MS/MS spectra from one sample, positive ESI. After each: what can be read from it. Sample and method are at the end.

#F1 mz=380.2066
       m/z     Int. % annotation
  119.0858         15   C9H11+
  185.1328         16 C14H17+ loss of C6H13NO6
  213.1279         14 C15H17O+ loss of C5H13NO5
  253.1585         15
  257.1538         15 C17H21O2+ loss of C3H9NO4
  271.1695         22 C18H23O2+ loss of C2H7NO4
  281.1540         21 C19H21O2+ loss of CH9NO4
  285.1487         16 C18H21O3+ loss of C2H9NO3
  299.1646         50 C19H23O3+ loss of CH7NO3
  303.1593         17 C18H23O4+ loss of C2H7NO2
  317.1386         14 C18H21O5+ loss of C2H9NO
  317.1749         42 C19H25O4+ loss of CH5NO2
  327.1594         44 C20H23O4+ loss of 2 H2O + NH3
  345.1329         14
  345.1697        100
  363.1422         22
  363.1805         82 C20H27O6+ loss of NH3
  380.2089         18 precursor
Assignment: C20H30NO6+; most likely C20H26O6 as [M+NH4]+. No structure assigned. Confidence 0.96. Retention time: 7.2 min.

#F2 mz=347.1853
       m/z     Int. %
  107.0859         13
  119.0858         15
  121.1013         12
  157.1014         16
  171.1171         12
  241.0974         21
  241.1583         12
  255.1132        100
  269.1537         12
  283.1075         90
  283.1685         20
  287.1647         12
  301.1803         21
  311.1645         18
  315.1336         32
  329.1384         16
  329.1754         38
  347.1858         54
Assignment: Composition C20H27O5+; not identified further. Retention time: 7.2 min.

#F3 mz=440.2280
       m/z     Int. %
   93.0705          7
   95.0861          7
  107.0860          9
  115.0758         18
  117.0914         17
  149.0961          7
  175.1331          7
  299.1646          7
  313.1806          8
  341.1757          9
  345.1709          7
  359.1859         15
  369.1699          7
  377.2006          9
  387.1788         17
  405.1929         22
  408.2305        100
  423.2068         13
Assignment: C22H34NO8+; most likely C22H30O8 as [M+NH4]+. No structure assigned. Retention time: 7.2 min.

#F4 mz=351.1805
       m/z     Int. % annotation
   81.0706         40    C6H9+
  101.0602         36  C5H9O2+
  107.0859         37   C8H11+
  109.0652         39   C7H9O+
  119.0858         35   C9H11+
  145.1015         39
  159.1171         43 C12H15+ loss of C7H12O6
  161.0964         35 C11H13O+ loss of C8H14O5
  245.1540         45 C16H21O2+ loss of C3H6O4
  259.1693         42 C17H23O2+ loss of C2H4O4
  269.1542         37 C18H21O2+ loss of CH6O4
  273.1491         44 C17H21O3+ loss of C2H6O3
  287.1645         78 C18H23O3+ loss of CH2O2 + H2O
  305.1753         42 C18H25O4+ loss of CH2O2
  315.1592         62
  316.1628         36
  333.1696        100
  351.1803         86 precursor
Assignment: C19H27O6+; most likely C19H26O6 as [M+H]+. No structure assigned. Confidence 0.93. Retention time: 7.2 min.

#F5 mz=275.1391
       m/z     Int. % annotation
   95.0497          4
  122.0603          3
  138.0551         41 C7H8NO2+ loss of C8H11NO
  138.0914         23 C8H12NO+ loss of C7H7NO2
  140.0708          4
  164.0706          7 C9H10NO2+ loss of C6H9NO
  188.1070          3
  202.0865         10 C12H12NO2+ loss of C3H7NO
  202.1230          7 C13H16NO+ loss of C2H3NO2
  215.1428          6
  229.1348         28 C14H17N2O+ loss of CH2O2
  229.1724          4
  230.1180         20 C14H16NO2+ loss of CH3NO
  247.1810         17
  257.1267          6
  257.1544          4
  258.1125        100 C15H16NO3+ loss of NH3
  275.1378         26 precursor
Assignment: C15H19N2O3+; most likely C15H18N2O3 as [M+H]+. No structure assigned. Confidence 0.83. Retention time: 7.3 min.

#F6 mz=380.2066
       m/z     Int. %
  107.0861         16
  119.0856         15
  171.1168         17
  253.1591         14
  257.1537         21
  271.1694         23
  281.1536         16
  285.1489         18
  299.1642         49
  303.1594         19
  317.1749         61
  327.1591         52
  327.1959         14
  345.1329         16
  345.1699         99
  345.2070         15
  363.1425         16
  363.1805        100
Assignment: C20H30NO6+; most likely C20H26O6 as [M+NH4]+. No structure assigned. Retention time: 7.3 min.

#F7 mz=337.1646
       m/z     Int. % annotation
   97.0289         35  C5H5O2+
  119.0859         19   C9H11+
  133.1014         16
  151.0754         40 C9H11O2+ loss of C9H14O4
  159.1169         16 C12H15+ loss of C6H10O6
  175.1117         16 C12H15O+ loss of C6H10O5
  189.1274         19 C13H17O+ loss of C5H8O5
  207.1383         19 C13H19O2+ loss of C5H6O4
  217.1222         19 C14H17O2+ loss of C4H8O4
  231.1380         17 C15H19O2+ loss of C3H6O4
  235.1328        100
  245.1531         16
  273.1487         25 C17H21O3+ loss of CH2O2 + H2O
  291.1592         18 C17H23O4+ loss of CH2O2
  301.1434         20
  319.1535         27
  319.1905         20
  337.1642         23 precursor
Assignment: Composition C18H25O6+; not identified further. Confidence 1.00. Retention time: 7.3 min.

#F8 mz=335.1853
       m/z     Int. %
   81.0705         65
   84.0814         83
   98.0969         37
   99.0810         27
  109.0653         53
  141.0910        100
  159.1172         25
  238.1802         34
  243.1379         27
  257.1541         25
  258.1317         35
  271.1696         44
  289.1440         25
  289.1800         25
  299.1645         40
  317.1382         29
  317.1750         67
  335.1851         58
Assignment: Neutral losses: H2O to 317.1750, 2 H2O to 299.1645, C2H6O to 289.1440, CH2O2 + H2O to 271.1696. By mass alone: 159.1172 C12H15+, 109.0653 C7H9O+, 99.0810 C6H11O+, 98.0969 C6H12N+, 84.0814 C5H10N+, 81.0705 C6H9+. Retention time: 7.3 min.

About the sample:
Source given for the study: environmental samples
MS platform: Q Exactive
Preparation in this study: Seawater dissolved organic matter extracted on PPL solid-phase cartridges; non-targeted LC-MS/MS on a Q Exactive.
Extract: PPL solid-phase extraction
Setting: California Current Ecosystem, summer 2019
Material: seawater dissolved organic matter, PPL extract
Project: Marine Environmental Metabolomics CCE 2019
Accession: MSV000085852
